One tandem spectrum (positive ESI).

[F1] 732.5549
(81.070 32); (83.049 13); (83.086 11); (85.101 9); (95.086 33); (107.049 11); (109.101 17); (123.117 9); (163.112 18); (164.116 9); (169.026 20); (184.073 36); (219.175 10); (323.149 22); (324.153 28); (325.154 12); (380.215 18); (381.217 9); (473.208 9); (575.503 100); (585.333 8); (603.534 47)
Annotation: Ion formula C40H79NO8P+; adduct and structure open. A better scan would help confirm this. Confidence 0.93. Elutes at 5.7 min.
Peaks: 603.534 C39H71O4+; 575.503 C37H67O4+; 219.175 C15H23O+; 184.073 C5H15NO4P+; 169.026 C4H10O5P+; 163.112 C11H15O+; 123.117 C9H15+; 109.101 C8H13+; 107.049 C7H7O+; 95.086 C7H11+; 85.101 C6H13+; 83.086 C6H11+; 83.049 C5H7O+; 81.070 C6H9+

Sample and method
Sample origin: Cucumis melo
Instrument: Q Exactive
Study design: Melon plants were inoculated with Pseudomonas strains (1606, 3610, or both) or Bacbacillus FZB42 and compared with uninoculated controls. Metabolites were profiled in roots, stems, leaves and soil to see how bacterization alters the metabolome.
This injection: material: stem 2; treatment: Bacillus FZB42
Dataset: bacterized plants
MassIVE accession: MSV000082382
